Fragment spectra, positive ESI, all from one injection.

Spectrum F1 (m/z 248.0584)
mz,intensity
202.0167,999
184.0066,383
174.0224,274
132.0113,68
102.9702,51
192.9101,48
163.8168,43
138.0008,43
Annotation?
C9H14NO5S+; most likely C9H13NO5S as [M+H]+. No structure assigned. Confidence 0.86. Retention time: 205 s.
Peak assignments: m/z 132.0113 C4H6NO2S+ | m/z 138.0008 C6H4NOS+ | m/z 174.0224 C6H8NO3S+ (loss of C3H6O2) | m/z 184.0066 C7H6NO3S+ (loss of C2H8O2) | m/z 202.0167 C7H8NO4S+ (loss of C2H6O)

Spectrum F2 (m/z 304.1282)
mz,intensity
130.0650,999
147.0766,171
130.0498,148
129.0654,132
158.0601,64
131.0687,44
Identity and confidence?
Likely indol-3-ylacetylglutamine, NC(=O)CCC(NC(=O)Cc1c[nH]c2ccccc12)C(=O)O (C15H17N3O4, [M+H]+). Confidence 0.71. Retention time: 195 s.
Peak assignments: m/z 129.0654 C5H9N2O2+ | m/z 130.0498 C5H8NO3+ | m/z 130.0650 C9H8N+ indolylmethyl (quinolinium) | m/z 147.0766 C5H11N2O3+ | m/z 158.0601 C10H8NO+
Ranked candidates for C15H17N3O4 [M+H]+: indol-3-ylacetylglutamine, NC(=O)CCC(NC(=O)Cc1c[nH]c2ccccc12)C(=O)O: 0.71 | none of these: 0.29

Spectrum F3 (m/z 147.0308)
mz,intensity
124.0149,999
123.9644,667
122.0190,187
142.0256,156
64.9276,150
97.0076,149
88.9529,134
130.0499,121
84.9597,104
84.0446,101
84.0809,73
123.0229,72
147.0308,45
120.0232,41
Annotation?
Small ions: 84.0446 C4H6NO+. Retention time: 191 s.

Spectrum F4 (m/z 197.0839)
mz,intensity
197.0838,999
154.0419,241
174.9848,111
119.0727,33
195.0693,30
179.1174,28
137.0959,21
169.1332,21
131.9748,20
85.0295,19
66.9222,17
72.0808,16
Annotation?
Likely 1-(3-Chlorophenyl)piperazine, Clc1cccc(N2CCNCC2)c1 (C10H13ClN2, [M+H]+). Likely class: Diazinanes. Confidence 0.72. Retention time: 222 s.
Peak assignments: m/z 72.0808 C4H10N+ | m/z 119.0727 C8H9N+• | m/z 154.0419 C8H9ClN+ (loss of C2H5N) | m/z 197.0838 C10H14ClN2+ (precursor)
Ranked candidates for C10H13ClN2 [M+H]+: 1-(3-Chlorophenyl)piperazine, Clc1cccc(N2CCNCC2)c1: 0.72 | Para-Chlorophenylpiperazine, Clc1ccc(N2CCNCC2)cc1: 0.07 | none of these: 0.21

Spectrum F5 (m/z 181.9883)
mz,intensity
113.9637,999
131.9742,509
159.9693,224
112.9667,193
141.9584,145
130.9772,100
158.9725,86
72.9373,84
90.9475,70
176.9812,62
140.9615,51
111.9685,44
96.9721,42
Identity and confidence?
Reads as inorganic or metal-containing ion. Confidence 0.80. Retention time: 219 s.

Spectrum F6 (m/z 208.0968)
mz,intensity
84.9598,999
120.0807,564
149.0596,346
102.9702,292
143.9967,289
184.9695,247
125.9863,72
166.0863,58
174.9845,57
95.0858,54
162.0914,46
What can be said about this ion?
Likely N-acetylphenylalanine, CC(=O)NC(Cc1ccccc1)C(=O)O (C11H13NO3, [M+H]+). Much of the strong signal is not assigned to this ion. Retention time: 221 s.

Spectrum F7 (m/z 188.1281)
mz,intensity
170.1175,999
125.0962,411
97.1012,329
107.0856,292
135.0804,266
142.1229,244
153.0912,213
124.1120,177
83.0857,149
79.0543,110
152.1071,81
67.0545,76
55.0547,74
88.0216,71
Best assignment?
[M+H]+ of C9H17NO3; best candidate, uncertain: 9-amino-9-oxononanoic acid, NC(=O)CCCCCCCC(=O)O. Likely class: Fatty Acyls. Confidence 0.52. Retention time: 216 s.
Peak assignments: m/z 55.0547 C4H7+ | m/z 67.0545 C5H7+ | m/z 79.0543 C6H7+ | m/z 83.0857 C6H11+ | m/z 97.1012 C7H13+ (loss of C2H5NO3) | m/z 107.0856 C8H11+ (loss of CH7NO3) | m/z 124.1120 C8H14N+ (loss of CH2O2 + H2O) | m/z 125.0962 C8H13O+ (loss of CH5NO2) | m/z 135.0804 C9H11O+ (loss of 2 H2O + NH3) | m/z 142.1229 C8H16NO+ (loss of CH2O2) | m/z 152.1071 C9H14NO+ (loss of 2 H2O) | m/z 153.0912 C9H13O2+ (loss of H2O + NH3) | m/z 170.1175 C9H16NO2+ (loss of H2O)
Ranked candidates for C9H17NO3 [M+H]+: 9-amino-9-oxononanoic acid, NC(=O)CCCCCCCC(=O)O: 0.52 | 8-amino-7-oxononanoic acid, CC(N)C(=O)CCCCCC(=O)O: 0.07 | 8-amino-2-methyl-8-oxooctanoic acid, CC(CCCCCC(N)=O)C(=O)O: 0.05 | none of these: 0.36

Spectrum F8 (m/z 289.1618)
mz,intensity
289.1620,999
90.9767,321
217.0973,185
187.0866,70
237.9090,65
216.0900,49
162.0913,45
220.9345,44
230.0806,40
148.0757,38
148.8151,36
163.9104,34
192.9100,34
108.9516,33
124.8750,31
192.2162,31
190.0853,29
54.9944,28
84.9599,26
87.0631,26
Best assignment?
The ion is C12H26NaO6+. Another ion of the same compound would help confirm this. Retention time: 209 s.

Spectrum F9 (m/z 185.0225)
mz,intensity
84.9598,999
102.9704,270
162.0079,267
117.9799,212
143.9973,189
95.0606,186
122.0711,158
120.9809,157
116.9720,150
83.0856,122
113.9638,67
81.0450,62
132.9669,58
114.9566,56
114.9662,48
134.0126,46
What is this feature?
Reads as inorganic or metal-containing ion. Confidence 0.80. Retention time: 198 s.

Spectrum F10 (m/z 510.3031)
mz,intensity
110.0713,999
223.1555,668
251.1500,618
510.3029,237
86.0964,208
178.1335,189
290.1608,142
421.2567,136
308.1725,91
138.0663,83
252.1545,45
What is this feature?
Tentatively CC(C)CC(NC(=O)CNC(=O)C(CC(C)C)NC(=O)C(N)Cc1cnc[nH]1)C(=O)NC(C)C(=O)O or a related isomer (C23H39N7O6, [M+H]+). Likely class: Polypeptides. Confidence 0.52. Retention time: 196 s.
Peak assignments: m/z 86.0964 C5H12N+ | m/z 110.0713 C5H8N3+ | m/z 138.0663 C6H8N3O+ | m/z 178.1335 C10H16N3+ | m/z 223.1555 C11H19N4O+ | m/z 251.1500 C12H19N4O2+ | m/z 308.1725 C14H22N5O3+ | m/z 421.2567 C20H33N6O4+ (loss of C3H7NO2) | m/z 510.3029 C23H40N7O6+ (precursor)
Ranked candidates for C23H39N7O6 [M+H]+: CC(C)CC(NC(=O)CNC(=O)C(CC(C)C)NC(=O)C(N)Cc1cnc[nH]1)C(=O)NC(C)C(=O)O: 0.26 | CCC(C)C(NC(=O)C(N)Cc1cnc[nH]1)C(=O)NCC(=O)NC(CC(C)C)C(=O)NC(C)C(=O)O (in silico): 0.03 | none of these: 0.71

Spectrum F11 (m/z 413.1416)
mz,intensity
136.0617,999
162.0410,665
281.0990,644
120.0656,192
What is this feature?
[M+H]+ of C15H20N6O8; best candidate, uncertain: N6-Threonylcarbamoyladenosine, CC(O)C(NC(=O)Nc1ncnc2c1ncn2C1OC(CO)C(O)C1O)C(=O)O. Likely class: Purine nucleosides. Confidence 0.60. Retention time: 179 s.
Peak assignments: m/z 120.0656 C4H10NO3+ | m/z 136.0617 C5H6N5+ | m/z 162.0410 C6H4N5O+ | m/z 281.0990 C10H13N6O4+
Ranked candidates for C15H20N6O8 [M+H]+: N6-Threonylcarbamoyladenosine, CC(O)C(NC(=O)Nc1ncnc2c1ncn2C1OC(CO)C(O)C1O)C(=O)O: 0.60 | none of these: 0.40

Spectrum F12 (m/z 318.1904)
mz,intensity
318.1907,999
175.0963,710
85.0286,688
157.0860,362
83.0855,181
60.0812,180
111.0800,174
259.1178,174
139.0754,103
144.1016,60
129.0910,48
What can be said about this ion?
Likely the lipid CAR 8:1;O2 (C15H27NO6, [M+H]+). Confidence 0.78. Retention time: 197 s.
Peak assignments: m/z 60.0812 C3H10N+ | m/z 83.0855 C6H11+ | m/z 85.0286 C4H5O2+ | m/z 111.0800 C7H11O+ | m/z 129.0910 C7H13O2+ | m/z 139.0754 C8H11O2+ | m/z 144.1016 C7H14NO2+ | m/z 157.0860 C8H13O3+ | m/z 175.0963 C8H15O4+ | m/z 259.1178 C12H19O6+ (loss of C3H9N) | m/z 318.1907 C15H28NO6+ (precursor)

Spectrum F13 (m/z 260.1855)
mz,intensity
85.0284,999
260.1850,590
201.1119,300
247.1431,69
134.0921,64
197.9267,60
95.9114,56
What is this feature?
Tentative composition C13H26NO4+. Confidence 0.90. Retention time: 209 s.
Peak assignments: m/z 85.0284 C4H5O2+ | m/z 201.1119 C10H17O4+ (loss of C3H9N) | m/z 260.1850 C13H26NO4+ (precursor)

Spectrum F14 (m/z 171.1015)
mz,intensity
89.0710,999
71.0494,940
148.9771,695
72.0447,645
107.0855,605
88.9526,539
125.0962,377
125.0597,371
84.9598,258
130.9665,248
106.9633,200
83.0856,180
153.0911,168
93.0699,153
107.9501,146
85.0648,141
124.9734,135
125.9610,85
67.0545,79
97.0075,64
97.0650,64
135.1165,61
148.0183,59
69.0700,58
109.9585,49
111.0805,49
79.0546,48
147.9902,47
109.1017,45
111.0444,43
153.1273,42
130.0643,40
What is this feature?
C9H15O3+; most likely C9H14O3 as [M+H]+. No structure assigned. Retention time: 196 s.

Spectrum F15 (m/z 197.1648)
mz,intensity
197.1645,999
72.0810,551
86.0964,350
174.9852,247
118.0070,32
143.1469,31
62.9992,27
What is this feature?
C11H21N2O+; most likely C11H20N2O as [M+H]+. No structure assigned. Confidence 0.87. Retention time: 215 s.
Peak assignments: m/z 72.0810 C4H10N+ | m/z 86.0964 C5H12N+ | m/z 197.1645 C11H21N2O+ (precursor)

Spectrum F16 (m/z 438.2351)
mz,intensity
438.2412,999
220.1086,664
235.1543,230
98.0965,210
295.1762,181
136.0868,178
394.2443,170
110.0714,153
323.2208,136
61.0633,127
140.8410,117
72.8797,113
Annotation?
Mass differences fit CO2 to 394.2443. Small ions: 136.0868 C7H10N3+, 110.0714 C5H8N3+, 98.0965 C6H12N+. Commonly read as 110.0714 (histidine immonium), though other structures fit. Retention time: 223 s.

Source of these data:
Species: Homo sapiens
MS platform: Q Exactive
Method: Kinetex 2.6 um C18
Extract: 80% ethanol
Material: serum (NIST SRM 1950)
Dose: dilution factor 1
Project: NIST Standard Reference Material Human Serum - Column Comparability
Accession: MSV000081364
